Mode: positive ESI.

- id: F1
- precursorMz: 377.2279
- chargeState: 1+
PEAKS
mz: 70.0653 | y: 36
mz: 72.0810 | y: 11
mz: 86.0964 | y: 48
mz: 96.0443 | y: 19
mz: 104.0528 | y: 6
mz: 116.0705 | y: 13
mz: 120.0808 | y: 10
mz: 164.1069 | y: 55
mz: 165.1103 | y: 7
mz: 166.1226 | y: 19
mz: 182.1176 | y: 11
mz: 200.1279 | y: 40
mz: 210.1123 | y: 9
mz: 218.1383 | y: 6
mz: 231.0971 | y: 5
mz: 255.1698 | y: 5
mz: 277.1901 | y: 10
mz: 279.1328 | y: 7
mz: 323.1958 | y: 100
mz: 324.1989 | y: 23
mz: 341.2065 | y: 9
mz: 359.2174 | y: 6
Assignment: Ion C17H33N2O7+, likely [M+H]+ of C17H32N2O7; structure open. (p = 0.90). RT 106 s.

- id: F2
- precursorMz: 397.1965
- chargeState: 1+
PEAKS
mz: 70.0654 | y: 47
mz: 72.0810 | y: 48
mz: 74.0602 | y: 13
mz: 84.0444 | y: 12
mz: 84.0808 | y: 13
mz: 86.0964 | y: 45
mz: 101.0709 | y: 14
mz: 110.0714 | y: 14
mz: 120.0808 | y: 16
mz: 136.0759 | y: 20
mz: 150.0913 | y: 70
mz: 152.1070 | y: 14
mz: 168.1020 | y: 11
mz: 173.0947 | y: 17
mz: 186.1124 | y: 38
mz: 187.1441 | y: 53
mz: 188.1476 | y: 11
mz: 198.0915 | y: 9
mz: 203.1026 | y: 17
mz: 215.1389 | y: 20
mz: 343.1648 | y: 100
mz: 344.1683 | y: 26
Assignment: Peaks explained: 343.1648 C19H23N2O4+, 187.1441 C9H19N2O2+, 150.0913 C9H12NO+, 86.0964 C5H12N+, 72.0810 C4H10N+, 70.0654 C4H8N+. Ion C19H29N2O7+, likely [M+H]+ of C19H28N2O7; structure open. (p = 0.90). RT 106 s.

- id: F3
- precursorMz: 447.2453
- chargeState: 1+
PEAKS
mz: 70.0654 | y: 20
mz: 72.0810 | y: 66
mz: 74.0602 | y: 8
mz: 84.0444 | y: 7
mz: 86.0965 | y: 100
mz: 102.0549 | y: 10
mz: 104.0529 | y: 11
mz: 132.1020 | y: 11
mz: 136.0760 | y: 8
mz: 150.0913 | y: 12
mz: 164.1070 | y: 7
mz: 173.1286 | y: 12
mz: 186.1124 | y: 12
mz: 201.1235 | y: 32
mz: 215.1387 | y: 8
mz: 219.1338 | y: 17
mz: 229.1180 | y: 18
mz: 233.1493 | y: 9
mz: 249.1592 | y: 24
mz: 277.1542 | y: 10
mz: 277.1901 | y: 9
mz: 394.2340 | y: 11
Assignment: Fragments: 249.1592 C14H21N2O2+, 229.1180 C10H17N2O4+, 201.1235 C9H17N2O3+, 86.0965 C5H12N+, 72.0810 C4H10N+, 70.0654 C4H8N+. Ion formula probably C19H35N4O8+. (p = 0.63). RT 106 s.

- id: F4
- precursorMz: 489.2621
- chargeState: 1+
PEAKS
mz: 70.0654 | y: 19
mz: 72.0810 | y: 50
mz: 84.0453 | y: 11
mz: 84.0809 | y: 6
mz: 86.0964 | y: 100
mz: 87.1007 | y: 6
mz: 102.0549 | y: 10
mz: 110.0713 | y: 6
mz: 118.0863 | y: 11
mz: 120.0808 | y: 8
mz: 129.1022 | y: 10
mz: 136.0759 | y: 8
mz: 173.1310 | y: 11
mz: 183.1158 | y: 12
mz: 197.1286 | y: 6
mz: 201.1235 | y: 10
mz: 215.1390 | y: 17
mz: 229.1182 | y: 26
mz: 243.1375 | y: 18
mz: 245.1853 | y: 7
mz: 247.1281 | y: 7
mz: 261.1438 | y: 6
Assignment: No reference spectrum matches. Tentative formulas, best first: C23H41N2O7S+ 0.08. Low-mass fragments fit 118.0863 C5H12NO2+, 86.0964 C5H12N+, 84.0453 C4H6NO+, 72.0810 C4H10N+, 70.0654 C4H8N+. Often a marker: 86.0964 (leucine or isoleucine immonium), 70.0654 (proline immonium); isomers are possible. RT 106 s.

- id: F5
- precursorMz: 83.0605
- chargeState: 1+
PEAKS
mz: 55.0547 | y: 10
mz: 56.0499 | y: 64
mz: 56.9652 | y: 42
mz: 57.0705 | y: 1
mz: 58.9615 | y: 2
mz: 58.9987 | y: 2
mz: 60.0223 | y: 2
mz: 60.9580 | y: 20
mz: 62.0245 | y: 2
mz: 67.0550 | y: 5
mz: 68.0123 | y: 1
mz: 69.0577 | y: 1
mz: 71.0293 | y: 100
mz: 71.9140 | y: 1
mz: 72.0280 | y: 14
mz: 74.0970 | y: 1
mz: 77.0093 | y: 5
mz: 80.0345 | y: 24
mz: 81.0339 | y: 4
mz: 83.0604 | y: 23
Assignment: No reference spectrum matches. Formula: undetermined. Precursor loses HCN to 56.0499. Low-mass fragments fit 56.0499 C3H6N+, 55.0547 C4H7+. RT 106 s.

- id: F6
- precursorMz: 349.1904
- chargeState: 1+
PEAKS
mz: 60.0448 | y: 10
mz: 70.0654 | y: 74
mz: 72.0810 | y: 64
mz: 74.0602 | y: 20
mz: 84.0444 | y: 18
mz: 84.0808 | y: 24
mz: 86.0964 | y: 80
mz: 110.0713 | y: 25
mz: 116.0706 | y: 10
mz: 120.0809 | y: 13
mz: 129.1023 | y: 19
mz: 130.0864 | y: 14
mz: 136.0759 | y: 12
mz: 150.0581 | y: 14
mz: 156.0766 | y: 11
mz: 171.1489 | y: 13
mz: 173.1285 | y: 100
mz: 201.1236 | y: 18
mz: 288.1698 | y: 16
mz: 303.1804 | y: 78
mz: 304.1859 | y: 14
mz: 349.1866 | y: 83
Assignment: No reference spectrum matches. Formula: undetermined. Low-mass fragments fit 86.0964 C5H12N+, 84.0808 C5H10N+, 74.0602 C3H8NO+, 72.0810 C4H10N+, 70.0654 C4H8N+. Often a marker: 86.0964 (leucine or isoleucine immonium), 84.0808 (lysine or pipecolate immonium), 70.0654 (proline immonium); isomers are possible. RT 107 s.

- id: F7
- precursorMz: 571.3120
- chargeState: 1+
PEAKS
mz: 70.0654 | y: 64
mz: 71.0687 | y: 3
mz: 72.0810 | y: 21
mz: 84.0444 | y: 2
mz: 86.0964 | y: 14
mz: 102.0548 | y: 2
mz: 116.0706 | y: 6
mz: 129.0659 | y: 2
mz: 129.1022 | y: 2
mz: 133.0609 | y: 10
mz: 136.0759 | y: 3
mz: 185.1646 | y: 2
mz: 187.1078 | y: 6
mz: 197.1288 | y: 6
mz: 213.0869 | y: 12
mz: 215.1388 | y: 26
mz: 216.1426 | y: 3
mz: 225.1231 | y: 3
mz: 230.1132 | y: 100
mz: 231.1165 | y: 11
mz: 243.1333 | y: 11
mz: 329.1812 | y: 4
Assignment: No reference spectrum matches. Formula: undetermined. Low-mass fragments fit 116.0706 C5H10NO2+, 86.0964 C5H12N+, 72.0810 C4H10N+, 70.0654 C4H8N+. Often a marker: 70.0654 (proline immonium); isomers are possible. RT 108 s.

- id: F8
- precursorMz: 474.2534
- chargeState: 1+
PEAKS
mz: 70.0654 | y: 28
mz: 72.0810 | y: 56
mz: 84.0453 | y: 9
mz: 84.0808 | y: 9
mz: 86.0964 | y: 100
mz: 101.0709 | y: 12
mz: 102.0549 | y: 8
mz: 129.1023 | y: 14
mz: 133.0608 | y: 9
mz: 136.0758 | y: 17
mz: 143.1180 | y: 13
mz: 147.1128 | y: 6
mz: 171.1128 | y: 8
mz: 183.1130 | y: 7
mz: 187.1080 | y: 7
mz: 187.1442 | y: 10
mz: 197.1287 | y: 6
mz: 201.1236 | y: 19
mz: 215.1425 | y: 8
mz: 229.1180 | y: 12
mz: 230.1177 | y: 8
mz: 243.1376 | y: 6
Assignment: Ion C20H36N5O8+, likely [M+H]+ of C20H35N5O8; structure open. A better scan would help confirm this. (p = 0.88). RT 109 s.

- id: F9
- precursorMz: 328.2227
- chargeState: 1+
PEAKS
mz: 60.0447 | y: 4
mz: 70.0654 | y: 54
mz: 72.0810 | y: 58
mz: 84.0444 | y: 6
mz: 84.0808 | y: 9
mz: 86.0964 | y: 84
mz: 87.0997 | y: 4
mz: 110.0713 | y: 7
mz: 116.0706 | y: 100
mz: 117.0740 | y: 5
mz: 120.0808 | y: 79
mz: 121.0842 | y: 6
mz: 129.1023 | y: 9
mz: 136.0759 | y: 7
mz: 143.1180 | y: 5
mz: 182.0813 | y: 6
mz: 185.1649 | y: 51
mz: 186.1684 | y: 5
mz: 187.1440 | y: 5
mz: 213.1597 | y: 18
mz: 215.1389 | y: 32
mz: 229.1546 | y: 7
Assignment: Tentatively Leu-Val-Pro, CC(C)CC(N)C(=O)NC(C(=O)N1CCCC1C(=O)O)C(C)C or a related isomer (C16H29N3O4, [M+H]+). (p = 0.52). RT 110 s.
Candidates for C16H29N3O4 [M+H]+, with the chance of each: Ile-Val-Pro, CCC(C)C(N)C(=O)NC(C(=O)N1CCCC1C(=O)O)C(C)C: 10%; Val-Ile-Pro, CCC(C)C(NC(=O)C(N)C(C)C)C(=O)N1CCCC1C(=O)O: 8%; Leu-Val-Pro, CC(C)CC(N)C(=O)NC(C(=O)N1CCCC1C(=O)O)C(C)C: 6%; Val-Leu-Pro, CC(C)CC(NC(=O)C(N)C(C)C)C(=O)N1CCCC1C(=O)O: 4%; something else: 72%

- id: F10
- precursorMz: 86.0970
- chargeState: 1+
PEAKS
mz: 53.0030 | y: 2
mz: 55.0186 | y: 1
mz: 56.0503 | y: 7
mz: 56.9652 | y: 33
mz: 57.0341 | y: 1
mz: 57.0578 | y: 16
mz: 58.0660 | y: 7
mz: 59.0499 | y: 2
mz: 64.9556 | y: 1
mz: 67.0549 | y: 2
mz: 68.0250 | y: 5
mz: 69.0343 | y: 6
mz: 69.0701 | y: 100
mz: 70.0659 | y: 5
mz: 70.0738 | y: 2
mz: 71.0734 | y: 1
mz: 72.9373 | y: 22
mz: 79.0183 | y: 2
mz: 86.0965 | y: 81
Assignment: Peaks explained: 69.0701 C5H9+, 58.0660 C3H8N+. Ion C5H12N+, likely [M+H]+ of C5H11N; structure open. (p = 0.75). RT 110 s.
Candidates for C5H11N [M+H]+, with the chance of each: Piperidine, C1CCNCC1: 8%; pentan-2-imine, CCCC(C)=N: 7%; something else: 85%

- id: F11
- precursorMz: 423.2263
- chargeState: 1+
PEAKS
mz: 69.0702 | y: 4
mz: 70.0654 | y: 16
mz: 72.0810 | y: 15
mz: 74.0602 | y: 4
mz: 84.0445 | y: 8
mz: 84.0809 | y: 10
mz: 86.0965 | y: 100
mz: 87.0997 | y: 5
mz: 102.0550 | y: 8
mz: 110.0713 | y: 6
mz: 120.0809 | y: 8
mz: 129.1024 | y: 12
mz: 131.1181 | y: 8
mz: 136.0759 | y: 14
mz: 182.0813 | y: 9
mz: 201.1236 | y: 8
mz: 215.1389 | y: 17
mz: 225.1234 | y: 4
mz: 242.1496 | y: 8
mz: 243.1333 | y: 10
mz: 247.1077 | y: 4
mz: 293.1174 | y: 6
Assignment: Tentatively Ile-Gln-Tyr, CCC(C)C(N)C(=O)NC(CCC(N)=O)C(=O)NC(Cc1ccc(O)cc1)C(=O)O or a related isomer (C20H30N4O6, [M+H]+). A better scan would help confirm this. (p = 0.50). RT 111 s.
Candidates for C20H30N4O6 [M+H]+, with the chance of each: Ile-Gln-Tyr, CCC(C)C(N)C(=O)NC(CCC(N)=O)C(=O)NC(Cc1ccc(O)cc1)C(=O)O: 18%; Leu-Gln-Tyr, CC(C)CC(N)C(=O)NC(CCC(N)=O)C(=O)NC(Cc1ccc(O)cc1)C(=O)O: 3%; something else: 79%

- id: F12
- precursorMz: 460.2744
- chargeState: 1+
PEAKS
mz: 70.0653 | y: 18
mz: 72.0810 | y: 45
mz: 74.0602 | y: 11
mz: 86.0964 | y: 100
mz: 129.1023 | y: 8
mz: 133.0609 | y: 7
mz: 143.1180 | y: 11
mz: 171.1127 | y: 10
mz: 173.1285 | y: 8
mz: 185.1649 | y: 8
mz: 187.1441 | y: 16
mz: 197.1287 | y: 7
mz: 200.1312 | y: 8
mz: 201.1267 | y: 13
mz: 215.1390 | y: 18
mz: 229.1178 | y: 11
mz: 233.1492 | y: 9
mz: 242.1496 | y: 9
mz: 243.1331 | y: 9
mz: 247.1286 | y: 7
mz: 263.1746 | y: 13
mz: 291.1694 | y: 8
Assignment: Ion C20H38N5O7+, likely [M+H]+ of C20H37N5O7; structure open. A better scan would help confirm this. (p = 0.92). RT 111 s.

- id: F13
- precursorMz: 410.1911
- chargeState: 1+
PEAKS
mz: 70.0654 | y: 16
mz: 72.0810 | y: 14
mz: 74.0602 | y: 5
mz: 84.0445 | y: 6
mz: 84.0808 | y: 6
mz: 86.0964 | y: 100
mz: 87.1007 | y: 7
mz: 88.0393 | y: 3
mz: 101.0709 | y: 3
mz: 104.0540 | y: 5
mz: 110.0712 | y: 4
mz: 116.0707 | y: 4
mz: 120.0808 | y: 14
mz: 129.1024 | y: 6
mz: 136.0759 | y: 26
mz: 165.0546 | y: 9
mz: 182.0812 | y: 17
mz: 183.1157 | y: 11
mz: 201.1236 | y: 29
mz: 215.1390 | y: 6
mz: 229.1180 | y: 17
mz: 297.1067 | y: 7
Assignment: Tentatively Ile-Asp-Tyr, CCC(C)C(N)C(=O)NC(CC(=O)O)C(=O)NC(Cc1ccc(O)cc1)C(=O)O or a related isomer (C19H27N3O7, [M+H]+). (p = 0.52). RT 112 s.
Candidates for C19H27N3O7 [M+H]+, with the chance of each: Ile-Asp-Tyr, CCC(C)C(N)C(=O)NC(CC(=O)O)C(=O)NC(Cc1ccc(O)cc1)C(=O)O: 37%; Leu-Asp-Tyr, CC(C)CC(N)C(=O)NC(CC(=O)O)C(=O)NC(Cc1ccc(O)cc1)C(=O)O: 8%; something else: 55%

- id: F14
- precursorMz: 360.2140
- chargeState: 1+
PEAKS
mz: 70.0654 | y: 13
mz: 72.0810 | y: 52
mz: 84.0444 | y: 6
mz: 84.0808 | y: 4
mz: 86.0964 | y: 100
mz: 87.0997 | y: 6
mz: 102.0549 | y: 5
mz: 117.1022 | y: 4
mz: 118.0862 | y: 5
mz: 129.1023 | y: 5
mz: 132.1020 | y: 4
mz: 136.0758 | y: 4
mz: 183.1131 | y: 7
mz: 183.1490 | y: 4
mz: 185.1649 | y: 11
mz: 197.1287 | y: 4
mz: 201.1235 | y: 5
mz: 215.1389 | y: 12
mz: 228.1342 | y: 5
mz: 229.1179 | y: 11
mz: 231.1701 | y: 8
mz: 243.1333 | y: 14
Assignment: Ion C16H30N3O6+, likely [M+H]+ of C16H29N3O6; structure open. (p = 0.99). RT 116 s.
Candidates for C16H29N3O6 [M+H]+, with the chance of each: Val-Glu-Ile, CCC(C)C(NC(=O)C(CCC(=O)O)NC(=O)C(N)C(C)C)C(=O)O: 7%; Glu-Val-Ile, CCC(C)C(NC(=O)C(NC(=O)C(N)CCC(=O)O)C(C)C)C(=O)O: 3%; something else: 90%

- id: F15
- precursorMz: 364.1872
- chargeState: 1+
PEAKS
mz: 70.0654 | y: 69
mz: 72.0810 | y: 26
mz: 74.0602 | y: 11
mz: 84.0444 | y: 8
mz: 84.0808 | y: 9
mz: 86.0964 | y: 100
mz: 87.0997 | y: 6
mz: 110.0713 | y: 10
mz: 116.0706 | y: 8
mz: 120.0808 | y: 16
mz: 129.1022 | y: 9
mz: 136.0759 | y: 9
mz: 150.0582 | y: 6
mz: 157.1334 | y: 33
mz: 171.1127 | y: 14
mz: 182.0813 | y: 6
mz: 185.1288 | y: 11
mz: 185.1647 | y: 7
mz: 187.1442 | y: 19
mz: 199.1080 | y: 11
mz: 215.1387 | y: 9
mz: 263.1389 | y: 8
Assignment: Peaks explained: 187.1442 C9H19N2O2+, 157.1334 C8H17N2O+, 120.0808 C8H10N+, 86.0964 C5H12N+, 72.0810 C4H10N+, 70.0654 C4H8N+. Ion formula probably C15H30N3O5S+. (p = 0.60). RT 116 s.
Candidates for C15H29N3O5S [M+H]+, with the chance of each: Ile-Thr-Met, CCC(C)C(N)C(=O)NC(C(=O)NC(CCSC)C(=O)O)C(C)O: 25%; Leu-Thr-Met, CSCCC(NC(=O)C(NC(=O)C(N)CC(C)C)C(C)O)C(=O)O: 5%; something else: 70%

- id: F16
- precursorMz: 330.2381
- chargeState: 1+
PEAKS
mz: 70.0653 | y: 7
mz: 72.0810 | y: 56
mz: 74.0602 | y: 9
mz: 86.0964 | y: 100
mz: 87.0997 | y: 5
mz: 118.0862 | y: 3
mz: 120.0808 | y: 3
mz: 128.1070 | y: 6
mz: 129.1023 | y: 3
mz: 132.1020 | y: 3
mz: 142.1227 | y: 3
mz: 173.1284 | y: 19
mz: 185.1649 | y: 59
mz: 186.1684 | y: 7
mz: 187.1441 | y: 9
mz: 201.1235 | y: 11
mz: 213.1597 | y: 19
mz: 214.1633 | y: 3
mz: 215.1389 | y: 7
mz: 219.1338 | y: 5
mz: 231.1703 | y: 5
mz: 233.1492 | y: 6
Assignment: Ion C16H32N3O4+, likely [M+H]+ of C16H31N3O4; structure open. (p = 0.97). RT 117 s.
Candidates for C16H31N3O4 [M+H]+, with the chance of each: Leu-Val-Val, CC(C)CC(N)C(=O)NC(C(=O)NC(C(=O)O)C(C)C)C(C)C: 11%; Ile-Val-Val, CCC(C)C(N)C(=O)NC(C(=O)NC(C(=O)O)C(C)C)C(C)C: 5%; Val-Ile-Val, CCC(C)C(NC(=O)C(N)C(C)C)C(=O)NC(C(=O)O)C(C)C: 5%; Val-Leu-Val, CC(C)CC(NC(=O)C(N)C(C)C)C(=O)NC(C(=O)O)C(C)C: 3%; something else: 76%

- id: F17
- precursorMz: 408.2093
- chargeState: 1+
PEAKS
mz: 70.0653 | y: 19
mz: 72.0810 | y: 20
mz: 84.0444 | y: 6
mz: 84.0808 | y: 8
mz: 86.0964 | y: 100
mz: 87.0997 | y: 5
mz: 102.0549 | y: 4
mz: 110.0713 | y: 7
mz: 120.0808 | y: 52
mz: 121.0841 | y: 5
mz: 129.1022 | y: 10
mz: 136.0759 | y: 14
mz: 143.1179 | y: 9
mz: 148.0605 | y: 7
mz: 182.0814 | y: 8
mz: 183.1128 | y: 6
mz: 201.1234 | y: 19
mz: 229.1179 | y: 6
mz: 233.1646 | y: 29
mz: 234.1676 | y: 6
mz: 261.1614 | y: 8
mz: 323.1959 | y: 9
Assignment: Tentatively Leu-Phe-Glu, CC(C)CC(N)C(=O)NC(Cc1ccccc1)C(=O)NC(CCC(=O)O)C(=O)O or a related isomer (C20H29N3O6, [M+H]+). Class: Polypeptides. (p = 0.52). RT 118 s.
Candidates for C20H29N3O6 [M+H]+, with the chance of each: Ile-Phe-Glu, CCC(C)C(N)C(=O)NC(Cc1ccccc1)C(=O)NC(CCC(=O)O)C(=O)O: 17%; Leu-Phe-Glu, CC(C)CC(N)C(=O)NC(Cc1ccccc1)C(=O)NC(CCC(=O)O)C(=O)O: 12%; something else: 71%

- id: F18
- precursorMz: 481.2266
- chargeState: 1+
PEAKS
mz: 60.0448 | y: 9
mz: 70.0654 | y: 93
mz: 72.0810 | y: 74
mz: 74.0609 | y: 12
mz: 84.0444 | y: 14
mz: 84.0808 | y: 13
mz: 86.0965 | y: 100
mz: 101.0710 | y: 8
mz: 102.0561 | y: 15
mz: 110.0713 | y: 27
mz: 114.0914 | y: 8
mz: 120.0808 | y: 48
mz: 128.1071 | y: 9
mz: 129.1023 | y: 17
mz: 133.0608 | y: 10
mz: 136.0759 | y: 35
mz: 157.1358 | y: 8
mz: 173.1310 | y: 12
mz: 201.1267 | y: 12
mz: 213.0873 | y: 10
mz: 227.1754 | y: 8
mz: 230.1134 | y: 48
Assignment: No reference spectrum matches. Formula: undetermined. Low-mass fragments fit 120.0808 C8H10N+, 102.0561 C4H8NO2+, 86.0965 C5H12N+, 72.0810 C4H10N+, 70.0654 C4H8N+. Often a marker: 120.0808 (phenylalanine immonium), 86.0965 (leucine or isoleucine immonium), 70.0654 (proline immonium); isomers are possible. RT 119 s.

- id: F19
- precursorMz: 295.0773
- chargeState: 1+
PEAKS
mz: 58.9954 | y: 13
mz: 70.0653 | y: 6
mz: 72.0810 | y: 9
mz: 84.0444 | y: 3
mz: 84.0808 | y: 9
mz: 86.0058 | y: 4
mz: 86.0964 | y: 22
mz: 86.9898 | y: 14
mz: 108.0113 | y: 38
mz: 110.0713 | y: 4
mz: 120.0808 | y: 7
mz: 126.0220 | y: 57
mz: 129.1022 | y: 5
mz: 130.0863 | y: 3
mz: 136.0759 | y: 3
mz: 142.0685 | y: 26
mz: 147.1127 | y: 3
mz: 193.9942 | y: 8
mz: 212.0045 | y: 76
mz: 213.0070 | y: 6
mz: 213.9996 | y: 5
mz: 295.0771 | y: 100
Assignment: Ion C10H19N2O4S2+, likely [M+H]+ of C10H18N2O4S2; structure open. Class: Carboxylic acids and derivatives. (p = 0.81). RT 120 s.
Candidates for C10H18N2O4S2 [M+H]+, with the chance of each: CCC(C)C1=NC(C(=O)NCCS(=O)(=O)O)CS1: 48%; something else: 52%

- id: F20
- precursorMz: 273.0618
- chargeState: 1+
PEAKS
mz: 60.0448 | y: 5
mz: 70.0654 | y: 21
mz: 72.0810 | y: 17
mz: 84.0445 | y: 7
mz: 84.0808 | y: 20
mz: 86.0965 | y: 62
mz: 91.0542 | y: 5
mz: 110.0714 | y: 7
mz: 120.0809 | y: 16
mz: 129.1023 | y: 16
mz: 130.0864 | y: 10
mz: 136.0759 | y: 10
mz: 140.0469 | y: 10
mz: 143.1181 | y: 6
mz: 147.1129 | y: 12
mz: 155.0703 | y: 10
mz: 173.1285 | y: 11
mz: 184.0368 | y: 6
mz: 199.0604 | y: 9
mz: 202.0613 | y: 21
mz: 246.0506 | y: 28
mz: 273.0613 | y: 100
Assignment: Likely metal adduct ion. (p = 0.66). RT 121 s.

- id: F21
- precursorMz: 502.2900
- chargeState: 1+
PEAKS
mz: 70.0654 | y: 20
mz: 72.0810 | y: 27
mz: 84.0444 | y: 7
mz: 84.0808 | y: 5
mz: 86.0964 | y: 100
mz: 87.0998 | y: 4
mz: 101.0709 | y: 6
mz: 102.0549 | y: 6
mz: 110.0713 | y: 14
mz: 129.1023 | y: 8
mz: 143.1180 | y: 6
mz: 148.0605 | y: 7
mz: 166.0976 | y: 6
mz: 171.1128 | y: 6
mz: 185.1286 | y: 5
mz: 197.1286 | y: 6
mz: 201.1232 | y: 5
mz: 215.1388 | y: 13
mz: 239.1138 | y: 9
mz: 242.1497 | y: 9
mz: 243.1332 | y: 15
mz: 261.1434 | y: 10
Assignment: Ion formula probably C22H40N5O8+. (p = 0.68). RT 122 s.

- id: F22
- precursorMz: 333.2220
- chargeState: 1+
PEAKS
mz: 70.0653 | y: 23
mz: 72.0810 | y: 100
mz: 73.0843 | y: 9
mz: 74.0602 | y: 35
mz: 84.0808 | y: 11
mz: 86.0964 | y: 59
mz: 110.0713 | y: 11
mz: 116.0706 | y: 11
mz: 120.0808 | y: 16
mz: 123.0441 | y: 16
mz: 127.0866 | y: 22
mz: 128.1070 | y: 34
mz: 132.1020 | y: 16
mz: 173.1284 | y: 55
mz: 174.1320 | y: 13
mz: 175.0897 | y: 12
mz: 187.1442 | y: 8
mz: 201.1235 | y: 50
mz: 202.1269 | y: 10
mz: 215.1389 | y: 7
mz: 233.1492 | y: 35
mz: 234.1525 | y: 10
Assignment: Ion C15H30N3O5+, likely [M+H]+ of C15H29N3O5; structure open. The selected precursor is its M+1 isotope peak. (p = 0.83). RT 124 s.

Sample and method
Organism or sample type: Mus musculus
MS platform: Q-Exactive
Preparation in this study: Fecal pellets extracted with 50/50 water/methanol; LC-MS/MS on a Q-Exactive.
Material: feces
Medium: high-fat diet
Latitude and longitude as deposited: 32.84 N, 117.26 W
Cage: 6
Extract: 50/50 water/methanol
Treatment: intermittent hypoxia (IHH)
Genotype: LDLR knockout
Setting: In chamber
Dose: 6 weeks
Time: collection 7
Title: Mouse Fecal Metabolites
Repository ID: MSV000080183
